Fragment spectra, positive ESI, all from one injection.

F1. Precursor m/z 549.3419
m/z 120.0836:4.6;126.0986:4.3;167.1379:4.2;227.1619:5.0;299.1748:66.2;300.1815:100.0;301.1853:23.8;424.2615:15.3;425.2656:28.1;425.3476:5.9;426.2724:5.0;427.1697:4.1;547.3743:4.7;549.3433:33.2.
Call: The ion is C32H45N4O4+. A better scan would help confirm this. Observed at 6.0 min.

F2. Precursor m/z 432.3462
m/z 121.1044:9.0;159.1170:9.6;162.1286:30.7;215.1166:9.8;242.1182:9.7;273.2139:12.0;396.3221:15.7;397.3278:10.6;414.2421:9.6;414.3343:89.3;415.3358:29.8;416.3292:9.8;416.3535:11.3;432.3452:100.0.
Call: The ion is C27H46NO3+. Observed at 6.0 min.

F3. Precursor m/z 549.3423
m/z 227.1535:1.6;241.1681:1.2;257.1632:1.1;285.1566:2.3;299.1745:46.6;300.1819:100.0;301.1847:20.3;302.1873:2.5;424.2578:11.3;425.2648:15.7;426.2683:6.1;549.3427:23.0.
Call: Ion C32H45N4O4+, likely [M+H]+ of C32H44N4O4; structure open. Class: Tetrapyrroles and derivatives. A better scan would help confirm this. Observed at 6.0 min.

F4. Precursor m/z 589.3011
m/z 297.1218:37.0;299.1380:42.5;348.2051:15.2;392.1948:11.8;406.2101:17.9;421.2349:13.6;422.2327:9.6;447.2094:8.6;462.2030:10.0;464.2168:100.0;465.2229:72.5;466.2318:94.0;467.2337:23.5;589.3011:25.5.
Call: Ion C33H41N4O6+, likely [M+H]+ of C33H40N4O6; structure open. Class: Tetrapyrroles and derivatives. Observed at 6.1 min.
Structure candidates for C33H40N4O6 [M+H]+, most likely first: CC=C1C(=CC2=NC(=Cc3[nH]c(CC4NC(=O)C(CC)=C4C)c(C)c3CCC(=O)O)C(CCC(=O)O)=C2C)NC(=O)C1C (in silico) 13%; something else 87%

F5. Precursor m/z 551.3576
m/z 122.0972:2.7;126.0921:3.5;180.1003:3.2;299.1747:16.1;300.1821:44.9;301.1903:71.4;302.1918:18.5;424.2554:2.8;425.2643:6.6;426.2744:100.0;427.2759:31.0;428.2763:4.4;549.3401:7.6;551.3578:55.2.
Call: Peaks explained: 426.2744 C25H36N3O3+, 301.1903 C18H25N2O2+, 299.1747 C18H23N2O2+. Ion formula probably C32H47N4O4+. Observed at 6.2 min.

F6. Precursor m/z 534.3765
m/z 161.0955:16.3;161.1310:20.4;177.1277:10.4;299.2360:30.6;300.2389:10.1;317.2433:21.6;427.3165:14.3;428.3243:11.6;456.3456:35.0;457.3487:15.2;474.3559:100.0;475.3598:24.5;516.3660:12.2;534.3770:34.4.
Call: Precursor loses H2O to 516.3660, C2H4O2 to 474.3559. Ion formula probably C31H52NO6+. A better scan would help confirm this. Observed at 6.2 min.

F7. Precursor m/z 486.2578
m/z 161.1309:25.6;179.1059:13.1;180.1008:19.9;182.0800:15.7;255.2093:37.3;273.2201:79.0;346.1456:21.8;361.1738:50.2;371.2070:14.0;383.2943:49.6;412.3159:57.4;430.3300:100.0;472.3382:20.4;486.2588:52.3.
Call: Ion formula probably C26H36N3O6+. A better scan would help confirm this. Observed at 6.2 min.

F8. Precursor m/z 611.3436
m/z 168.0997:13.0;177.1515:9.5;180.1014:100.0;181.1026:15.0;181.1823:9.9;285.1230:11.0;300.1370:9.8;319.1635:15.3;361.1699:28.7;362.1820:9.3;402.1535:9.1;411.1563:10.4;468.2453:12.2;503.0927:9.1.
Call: Ion C33H47N4O7+, likely [M+H]+ of C33H46N4O7; structure open. Class: Tetrapyrroles and derivatives. A better scan would help confirm this. Observed at 6.3 min.

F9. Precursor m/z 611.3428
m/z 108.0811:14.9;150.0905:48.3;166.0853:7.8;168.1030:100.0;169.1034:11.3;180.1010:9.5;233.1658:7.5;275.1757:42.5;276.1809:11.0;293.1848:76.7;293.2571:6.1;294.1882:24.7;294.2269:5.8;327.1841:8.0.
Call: Ion C33H47N4O7+, likely [M+H]+ of C33H46N4O7; structure open. Class: Tetrapyrroles and derivatives. Observed at 6.5 min.

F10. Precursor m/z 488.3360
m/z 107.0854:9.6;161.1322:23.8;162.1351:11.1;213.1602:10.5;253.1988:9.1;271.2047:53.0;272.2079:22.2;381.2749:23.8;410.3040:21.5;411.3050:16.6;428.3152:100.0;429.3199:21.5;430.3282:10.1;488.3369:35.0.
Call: Precursor loses C2H4O2 to 428.3152. Ion formula probably C29H46NO5+. A better scan would help confirm this. Observed at 6.5 min.

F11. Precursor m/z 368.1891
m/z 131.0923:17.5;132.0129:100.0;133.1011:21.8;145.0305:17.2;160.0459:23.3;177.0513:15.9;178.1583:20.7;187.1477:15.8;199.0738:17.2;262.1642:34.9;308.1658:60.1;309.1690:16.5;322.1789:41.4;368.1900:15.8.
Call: Ion formula probably C19H30NO4S+. A better scan would help confirm this. Observed at 6.6 min.

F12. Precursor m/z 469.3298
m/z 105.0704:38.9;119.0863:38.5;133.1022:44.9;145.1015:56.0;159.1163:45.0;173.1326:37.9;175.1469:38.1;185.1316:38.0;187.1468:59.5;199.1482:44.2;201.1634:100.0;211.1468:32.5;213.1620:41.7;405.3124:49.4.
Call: Ion formula probably C30H45O4+. A better scan would help confirm this. Observed at 6.6 min.

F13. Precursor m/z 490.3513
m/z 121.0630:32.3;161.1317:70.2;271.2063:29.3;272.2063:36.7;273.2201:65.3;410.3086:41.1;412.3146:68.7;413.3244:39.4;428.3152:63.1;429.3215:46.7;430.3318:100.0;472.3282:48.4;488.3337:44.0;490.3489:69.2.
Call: Precursor loses C2H4O2 to 430.3318. By mass alone: 161.1317 C12H17+. Observed at 6.6 min.

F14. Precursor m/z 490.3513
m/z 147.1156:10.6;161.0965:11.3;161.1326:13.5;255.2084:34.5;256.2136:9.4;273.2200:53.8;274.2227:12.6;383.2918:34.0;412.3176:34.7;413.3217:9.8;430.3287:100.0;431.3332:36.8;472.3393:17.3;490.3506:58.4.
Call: The ion is C29H48NO5+. A better scan would help confirm this. Observed at 6.7 min.

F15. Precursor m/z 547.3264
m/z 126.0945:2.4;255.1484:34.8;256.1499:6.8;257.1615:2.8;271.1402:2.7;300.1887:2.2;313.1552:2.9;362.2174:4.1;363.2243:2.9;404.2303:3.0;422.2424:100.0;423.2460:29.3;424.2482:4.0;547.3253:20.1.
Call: Fragments: 422.2424 C25H32N3O3+, 255.1484 C16H19N2O+. Ion C32H43N4O4+, likely [M+H]+ of C32H42N4O4; structure open. Class: Tetrapyrroles and derivatives. Observed at 6.9 min.

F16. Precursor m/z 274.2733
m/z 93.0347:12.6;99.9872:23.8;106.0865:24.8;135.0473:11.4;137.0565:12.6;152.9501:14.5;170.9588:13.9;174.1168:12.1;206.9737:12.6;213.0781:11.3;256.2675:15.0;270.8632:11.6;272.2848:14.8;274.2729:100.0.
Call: The ion is C16H36NO2+. Much of the strong signal is not assigned to this ion. Observed at 7.0 min.

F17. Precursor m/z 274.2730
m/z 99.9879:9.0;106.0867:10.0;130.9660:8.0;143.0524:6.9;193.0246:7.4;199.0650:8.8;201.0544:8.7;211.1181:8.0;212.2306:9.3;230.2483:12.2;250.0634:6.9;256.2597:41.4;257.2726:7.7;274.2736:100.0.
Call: Fragment formulas: 230.2483 C14H32NO+, 106.0867 C4H12NO2+. The ion is C16H36NO2+. Observed at 7.0 min.

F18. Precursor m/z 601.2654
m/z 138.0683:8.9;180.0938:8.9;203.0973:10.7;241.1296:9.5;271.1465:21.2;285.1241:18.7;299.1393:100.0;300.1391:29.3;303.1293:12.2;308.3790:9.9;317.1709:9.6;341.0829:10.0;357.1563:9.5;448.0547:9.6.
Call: No confident match or formula. Observed at 7.1 min.

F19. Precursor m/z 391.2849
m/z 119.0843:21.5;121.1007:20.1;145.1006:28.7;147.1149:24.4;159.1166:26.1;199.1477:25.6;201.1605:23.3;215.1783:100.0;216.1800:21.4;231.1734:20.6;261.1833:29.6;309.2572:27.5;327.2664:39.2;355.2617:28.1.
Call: Ion C24H39O4+, likely [M+H]+ of C24H38O4; structure open. Observed at 7.4 min.

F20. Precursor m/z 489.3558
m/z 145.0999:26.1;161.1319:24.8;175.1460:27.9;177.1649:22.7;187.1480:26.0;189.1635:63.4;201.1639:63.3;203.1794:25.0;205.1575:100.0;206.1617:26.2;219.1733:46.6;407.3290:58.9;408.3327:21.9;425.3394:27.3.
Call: The ion is C30H49O5+. Class: Prenol lipids. Observed at 7.5 min.

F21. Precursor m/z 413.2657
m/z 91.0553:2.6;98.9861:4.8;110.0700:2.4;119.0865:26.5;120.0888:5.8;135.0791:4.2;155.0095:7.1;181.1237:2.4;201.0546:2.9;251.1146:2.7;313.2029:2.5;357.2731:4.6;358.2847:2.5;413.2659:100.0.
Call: Ion formula probably C24H38NaO4+. A better scan would help confirm this. Observed at 7.9 min.

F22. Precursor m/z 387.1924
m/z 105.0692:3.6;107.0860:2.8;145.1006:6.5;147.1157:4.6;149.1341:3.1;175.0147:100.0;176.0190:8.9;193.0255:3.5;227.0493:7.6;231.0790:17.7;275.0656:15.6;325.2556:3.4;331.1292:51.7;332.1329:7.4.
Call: Fragments: 331.1292 C15H24O6P+, 231.0790 C10H16O4P+, 175.0147 C6H8O4P+, 145.1006 C11H13+. Ion formula probably C19H32O6P+. Observed at 7.9 min.
Structure candidates for C19H31O6P [M+H]+, most likely first: CC(C)(C)c1ccc(OP2(=O)OCC(CO)(CO)CO2)c(C(C)(C)C)c1 (in silico) 18%; something else 82%

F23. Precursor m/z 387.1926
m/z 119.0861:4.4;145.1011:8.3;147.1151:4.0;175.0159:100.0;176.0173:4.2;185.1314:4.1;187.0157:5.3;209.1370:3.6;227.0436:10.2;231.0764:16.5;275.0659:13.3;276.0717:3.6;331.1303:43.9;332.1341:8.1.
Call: Precursor loses C4H8 to 331.1303. Ion formula probably C21H27N2O5+. A better scan would help confirm this. Much of the strong signal is not assigned to this ion. Observed at 7.9 min.

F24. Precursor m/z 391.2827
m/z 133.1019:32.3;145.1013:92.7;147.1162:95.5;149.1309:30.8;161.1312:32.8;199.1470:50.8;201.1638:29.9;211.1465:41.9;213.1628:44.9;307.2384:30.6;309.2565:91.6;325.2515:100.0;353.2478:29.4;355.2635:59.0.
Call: Precursor loses 2 H2O to 355.2635. Fragment formulas: 325.2515 C23H33O+, 147.1162 C11H15+, 145.1013 C11H13+. Tentatively 12-Ketolithocholic acid, CC(CCC(=O)O)C1CCC2C3CCC4CC(O)CCC4(C)C3CC(=O)C12C (C24H38O4, [M+H]+). Class: Steroids and steroid derivatives. Observed at 8.0 min.
Structure candidates for C24H38O4 [M+H]+, most likely first: 12-Ketolithocholic acid, CC(CCC(=O)O)C1CCC2C3CCC4CC(O)CCC4(C)C3CC(=O)C12C 51%; 7beta-Hydroxy-12-oxo-5beta-cholan-24-oic Acid, CC(CCC(=O)O)C1CCC2C3C(O)CC4CCCCC4(C)C3CC(=O)C12C 4%; something else 45%

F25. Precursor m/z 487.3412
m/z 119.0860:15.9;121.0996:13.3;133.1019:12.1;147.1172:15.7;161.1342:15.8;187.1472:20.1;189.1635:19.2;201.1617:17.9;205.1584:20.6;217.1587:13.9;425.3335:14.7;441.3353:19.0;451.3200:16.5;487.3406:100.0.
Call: Precursor loses 2 H2O to 451.3200. Fragment formulas: 451.3200 C30H43O3+, 441.3353 C29H45O3+, 205.1584 C14H21O+, 189.1635 C14H21+, 187.1472 C14H19+, 119.0860 C9H11+. The ion is C30H47O5+. Observed at 8.1 min.

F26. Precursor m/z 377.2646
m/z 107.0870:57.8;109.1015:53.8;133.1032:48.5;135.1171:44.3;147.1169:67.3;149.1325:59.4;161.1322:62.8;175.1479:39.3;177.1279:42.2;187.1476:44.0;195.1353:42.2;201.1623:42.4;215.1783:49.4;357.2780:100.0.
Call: Fragment formulas: 161.1322 C12H17+, 149.1325 C11H17+, 147.1169 C11H15+, 109.1015 C8H13+. Ion formula probably C23H37O4+. Observed at 8.4 min.

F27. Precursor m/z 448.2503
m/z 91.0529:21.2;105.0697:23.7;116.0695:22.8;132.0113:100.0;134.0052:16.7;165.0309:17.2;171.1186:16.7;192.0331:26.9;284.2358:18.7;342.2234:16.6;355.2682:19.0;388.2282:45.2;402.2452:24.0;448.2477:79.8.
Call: Precursor loses CH2O2 to 402.2452. By mass alone: 105.0697 C8H9+. Observed at 8.5 min.

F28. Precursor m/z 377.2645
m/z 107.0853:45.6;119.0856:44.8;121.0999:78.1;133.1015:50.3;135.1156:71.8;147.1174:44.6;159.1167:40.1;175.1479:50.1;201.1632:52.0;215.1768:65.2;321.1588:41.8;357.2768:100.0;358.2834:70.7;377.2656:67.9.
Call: By mass alone: 159.1167 C12H15+, 147.1174 C11H15+, 133.1015 C10H13+, 119.0856 C9H11+, 107.0853 C8H11+. Observed at 8.5 min.

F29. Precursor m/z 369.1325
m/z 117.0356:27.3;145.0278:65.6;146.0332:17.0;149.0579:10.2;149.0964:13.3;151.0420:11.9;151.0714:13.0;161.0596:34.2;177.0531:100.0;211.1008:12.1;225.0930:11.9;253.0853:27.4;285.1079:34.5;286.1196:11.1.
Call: The ion is C21H21O6+. A better scan would help confirm this. Observed at 8.5 min.

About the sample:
Sample origin: Homo sapiens
Mass spectrometer: maXis
Study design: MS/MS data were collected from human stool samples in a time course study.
Sample metadata: material: stool; method: maXis instrument, MS/MS
Data set: Human Stool Study from Human Stool
Keywords: Human, Time Course, Stool
Repository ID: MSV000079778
